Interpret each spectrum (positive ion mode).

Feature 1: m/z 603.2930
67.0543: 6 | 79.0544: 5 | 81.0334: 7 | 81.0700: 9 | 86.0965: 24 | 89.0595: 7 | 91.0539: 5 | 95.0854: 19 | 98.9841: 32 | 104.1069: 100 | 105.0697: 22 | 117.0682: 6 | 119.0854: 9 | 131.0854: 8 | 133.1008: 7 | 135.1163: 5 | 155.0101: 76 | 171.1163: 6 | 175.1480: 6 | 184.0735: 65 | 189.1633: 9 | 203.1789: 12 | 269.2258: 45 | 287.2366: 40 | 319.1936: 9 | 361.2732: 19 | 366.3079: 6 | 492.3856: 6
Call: Fragments with one fitting formula: 171.1163 C13H15+, 135.1163 C10H15+, 133.1008 C10H13+, 131.0854 C10H11+, 119.0854 C9H11+, 105.0697 C8H9+, 104.1069 C5H14NO+, 95.0854 C7H11+, 91.0539 C7H7+, 89.0595 C4H9O2+, 86.0965 C5H12N+, 81.0700 C6H9+, 81.0334 C5H5O+, 79.0544 C6H7+, 67.0543 C5H7+. Elutes at 354 s.

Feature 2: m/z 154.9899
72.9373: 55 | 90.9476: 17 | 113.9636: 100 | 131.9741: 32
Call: Reads as inorganic or metal-containing ion. Confidence 0.80. Elutes at 358 s.

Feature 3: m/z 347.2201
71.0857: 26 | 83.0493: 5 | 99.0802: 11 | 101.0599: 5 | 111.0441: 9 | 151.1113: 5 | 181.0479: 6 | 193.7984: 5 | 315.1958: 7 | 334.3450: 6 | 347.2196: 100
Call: Tentative composition C21H31O4+. Confidence 0.66. Elutes at 353 s.
Peak formulas, by exact mass: m/z 71.0857 C5H11+ | m/z 83.0493 C5H7O+ | m/z 99.0802 C6H11O+ | m/z 101.0599 C5H9O2+ | m/z 111.0441 C6H7O2+ | m/z 151.1113 C10H15O+ (loss of C11H16O3) | m/z 315.1958 C20H27O3+ (loss of CH4O) | m/z 347.2196 C21H31O4+ precursor

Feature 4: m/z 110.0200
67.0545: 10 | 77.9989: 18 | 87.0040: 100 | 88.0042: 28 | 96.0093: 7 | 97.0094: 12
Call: Probably not a sample metabolite as such: magnesium adduct ion, MgC2H4N3O+. Confidence 0.91. Elutes at 349 s.

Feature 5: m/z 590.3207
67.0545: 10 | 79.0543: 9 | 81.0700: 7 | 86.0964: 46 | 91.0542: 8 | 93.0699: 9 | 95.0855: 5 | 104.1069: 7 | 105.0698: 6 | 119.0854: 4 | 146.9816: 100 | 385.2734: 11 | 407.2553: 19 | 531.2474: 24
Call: A weak lead: LPC 22:6, C30H50NO7P, [M+Na]+. Confidence 0.60. Elutes at 358 s.
Peak formulas, by exact mass: m/z 67.0545 C5H7+ | m/z 79.0543 C6H7+ | m/z 81.0700 C6H9+ | m/z 86.0964 C5H12N+ | m/z 91.0542 C7H7+ | m/z 93.0699 C7H9+ | m/z 95.0855 C7H11+ | m/z 104.1069 C5H14NO+ | m/z 105.0698 C8H9+ | m/z 119.0854 C9H11+ | m/z 146.9816 C2H5NaO4P+ | m/z 385.2734 C25H37O3+ | m/z 531.2474 C27H41NaO7P+ (loss of C3H9N)

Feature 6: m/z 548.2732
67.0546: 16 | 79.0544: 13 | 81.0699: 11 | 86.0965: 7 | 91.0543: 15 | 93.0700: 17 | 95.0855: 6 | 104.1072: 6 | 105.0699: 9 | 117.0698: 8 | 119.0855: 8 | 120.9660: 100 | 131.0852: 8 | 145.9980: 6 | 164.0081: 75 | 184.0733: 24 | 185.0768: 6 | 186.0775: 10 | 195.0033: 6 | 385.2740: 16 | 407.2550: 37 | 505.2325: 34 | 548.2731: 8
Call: Ion formula C27H44NNaO7P+; adduct and structure open. Likely class: Glycerophospholipids. Confidence 0.99. Elutes at 356 s.
Peak formulas, by exact mass: m/z 67.0546 C5H7+ | m/z 79.0544 C6H7+ | m/z 81.0699 C6H9+ | m/z 86.0965 C5H12N+ | m/z 91.0543 C7H7+ | m/z 93.0700 C7H9+ | m/z 95.0855 C7H11+ | m/z 104.1072 C5H14NO+ | m/z 105.0699 C8H9+ | m/z 117.0698 C9H9+ | m/z 119.0855 C9H11+ | m/z 131.0852 C10H11+ | m/z 145.9980 C2H6NNaO3P+ | m/z 164.0081 C2H8NNaO4P+ | m/z 195.0033 C3H9NaO6P+ | m/z 385.2740 C25H37O3+ (loss of C2H7NNaO4P) | m/z 407.2550 C25H36NaO3+ (loss of C2H8NO4P) | m/z 505.2325 C25H39NaO7P+ (loss of C2H5N) | m/z 548.2731 C27H44NNaO7P+ precursor

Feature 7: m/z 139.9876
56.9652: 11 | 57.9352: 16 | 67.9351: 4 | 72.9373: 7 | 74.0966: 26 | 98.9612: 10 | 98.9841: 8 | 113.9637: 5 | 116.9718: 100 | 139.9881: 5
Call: Reads as inorganic or metal-containing ion. Confidence 0.80. Elutes at 358 s.

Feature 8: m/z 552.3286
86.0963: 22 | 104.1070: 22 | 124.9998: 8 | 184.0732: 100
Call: A weak lead: LPC 18:2;O2, C26H50NO9P, [M+H]+. Confidence 0.90. Elutes at 356 s.
Peak formulas, by exact mass: m/z 86.0963 C5H12N+ | m/z 104.1070 C5H14NO+ | m/z 124.9998 C2H6O4P+ | m/z 184.0732 C5H15NO4P+

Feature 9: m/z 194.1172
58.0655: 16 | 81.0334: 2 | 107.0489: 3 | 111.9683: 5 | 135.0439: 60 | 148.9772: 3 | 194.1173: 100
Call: Tentatively (4-carboxyphenyl)methyl-trimethylazanium, C[N+](C)(C)Cc1ccc(C(=O)O)cc1 (C11H16NO2, [M]+). Confidence 0.56. Elutes at 349 s.
Ranked candidates for C11H16NO2 [M]+: 0.56 (4-carboxyphenyl)methyl-trimethylazanium, C[N+](C)(C)Cc1ccc(C(=O)O)cc1 | 0.06 (3-carboxyphenyl)methyl-trimethylazanium, C[N+](C)(C)Cc1cccc(C(=O)O)c1 | 0.38 none of these
Peak formulas, by exact mass: m/z 58.0655 C3H8N+ (loss of C8H8O2) | m/z 81.0334 C5H5O+ (loss of C6H11NO) | m/z 107.0489 C7H7O+ (loss of C4H9NO) | m/z 135.0439 C8H7O2+ (loss of C3H9N) | m/z 194.1173 C11H16NO2+ precursor

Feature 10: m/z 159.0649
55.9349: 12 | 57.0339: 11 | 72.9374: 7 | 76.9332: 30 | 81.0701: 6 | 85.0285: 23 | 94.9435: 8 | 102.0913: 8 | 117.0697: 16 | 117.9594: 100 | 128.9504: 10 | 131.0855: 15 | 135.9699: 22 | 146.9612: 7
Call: Tentative composition C7H11O4+. A better scan would help confirm this. Much of the strong signal is not assigned to this ion. Elutes at 354 s.

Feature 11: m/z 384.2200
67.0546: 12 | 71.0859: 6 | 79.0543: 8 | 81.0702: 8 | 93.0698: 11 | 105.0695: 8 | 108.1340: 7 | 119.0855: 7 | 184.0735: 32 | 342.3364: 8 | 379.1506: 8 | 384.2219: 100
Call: Ranked ion formulas (unconfirmed): C20H34NO4S+, score 0.68. The first would be C20H33NO4S as [M+H]+. If C20H34NO4S+: main product ions: 119.0855 C9H11+, 105.0695 C8H9+, 93.0698 C7H9+, 81.0702 C6H9+, 79.0543 C6H7+, 71.0859 C5H11+, 67.0546 C5H7+. Elutes at 352 s.

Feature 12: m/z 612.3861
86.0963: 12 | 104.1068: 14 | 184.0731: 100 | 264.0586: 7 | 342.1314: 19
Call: Fragments with one fitting formula: 104.1068 C5H14NO+, 86.0963 C5H12N+. Elutes at 357 s.

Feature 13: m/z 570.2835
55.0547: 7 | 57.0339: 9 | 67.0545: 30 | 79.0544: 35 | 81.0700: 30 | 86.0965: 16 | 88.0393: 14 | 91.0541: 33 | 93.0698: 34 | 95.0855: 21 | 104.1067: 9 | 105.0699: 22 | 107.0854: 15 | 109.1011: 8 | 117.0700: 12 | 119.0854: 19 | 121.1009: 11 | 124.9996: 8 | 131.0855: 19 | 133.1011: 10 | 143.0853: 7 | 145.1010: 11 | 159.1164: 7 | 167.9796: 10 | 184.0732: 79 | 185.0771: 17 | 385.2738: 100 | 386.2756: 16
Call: A weak lead: LPS 22:6, C28H44NO9P, [M+H]+. Confidence 0.58. Elutes at 355 s.
Peak formulas, by exact mass: m/z 55.0547 C4H7+ | m/z 57.0339 C3H5O+ | m/z 67.0545 C5H7+ | m/z 79.0544 C6H7+ | m/z 81.0700 C6H9+ | m/z 86.0965 C5H12N+ | m/z 88.0393 C3H6NO2+ | m/z 91.0541 C7H7+ | m/z 93.0698 C7H9+ | m/z 95.0855 C7H11+ | m/z 104.1067 C5H14NO+ | m/z 105.0699 C8H9+ | m/z 107.0854 C8H11+ | m/z 109.1011 C8H13+ | m/z 117.0700 C9H9+ | m/z 119.0854 C9H11+ | m/z 121.1009 C9H13+ | m/z 124.9996 C2H6O4P+ | m/z 131.0855 C10H11+ | m/z 133.1011 C10H13+ | m/z 143.0853 C11H11+ | m/z 145.1010 C11H13+ | m/z 159.1164 C12H15+ | m/z 184.0732 C5H15NO4P+ | m/z 385.2738 C25H37O3+ (loss of C3H8NO6P)

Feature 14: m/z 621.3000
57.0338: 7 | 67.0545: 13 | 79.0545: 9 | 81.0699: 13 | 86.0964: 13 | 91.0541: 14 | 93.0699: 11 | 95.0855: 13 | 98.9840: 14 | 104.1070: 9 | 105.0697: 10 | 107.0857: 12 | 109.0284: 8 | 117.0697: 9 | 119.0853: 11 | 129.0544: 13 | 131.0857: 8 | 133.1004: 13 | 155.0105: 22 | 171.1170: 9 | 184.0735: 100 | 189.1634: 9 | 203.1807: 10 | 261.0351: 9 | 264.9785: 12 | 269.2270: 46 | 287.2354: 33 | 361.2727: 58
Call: Fragments with one fitting formula: 171.1170 C13H15+, 133.1004 C10H13+, 131.0857 C10H11+, 129.0544 C6H9O3+, 119.0853 C9H11+, 117.0697 C9H9+, 109.0284 C6H5O2+, 107.0857 C8H11+, 105.0697 C8H9+, 104.1070 C5H14NO+, 95.0855 C7H11+, 93.0699 C7H9+, 91.0541 C7H7+, 86.0964 C5H12N+, 81.0699 C6H9+, 79.0545 C6H7+, 67.0545 C5H7+, 57.0338 C3H5O+. Elutes at 359 s.

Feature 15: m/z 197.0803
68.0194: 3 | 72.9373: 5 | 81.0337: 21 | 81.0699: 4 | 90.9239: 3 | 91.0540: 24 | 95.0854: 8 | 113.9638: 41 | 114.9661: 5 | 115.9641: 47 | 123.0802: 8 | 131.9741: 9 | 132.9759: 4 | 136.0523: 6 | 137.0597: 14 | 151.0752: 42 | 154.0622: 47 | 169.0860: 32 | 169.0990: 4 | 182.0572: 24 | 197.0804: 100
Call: Ion formula C10H13O4+; adduct and structure open. Confidence 1.00. Elutes at 350 s.
Peak formulas, by exact mass: m/z 81.0337 C5H5O+ (loss of C5H8O3) | m/z 81.0699 C6H9+ (loss of C4H4O4) | m/z 91.0540 C7H7+ (loss of C3H6O4) | m/z 95.0854 C7H11+ (loss of C3H2O4) | m/z 123.0802 C8H11O+ (loss of C2H2O3) | m/z 136.0523 C8H8O2+• | m/z 137.0597 C8H9O2+ (loss of C2H4O2) | m/z 151.0752 C9H11O2+ (loss of CH2O2) | m/z 154.0622 C8H10O3+• | m/z 169.0860 C9H13O3+ (loss of CO) | m/z 182.0572 C9H10O4+• | m/z 197.0804 C10H13O4+ precursor

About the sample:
Source: Mus musculus
Instrument: Q Exactive
Preparation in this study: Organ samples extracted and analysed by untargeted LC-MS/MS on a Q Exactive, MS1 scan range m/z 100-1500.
This injection: material: heart; sex: female
Dataset: ABX 3D Mouse Plates 22-28
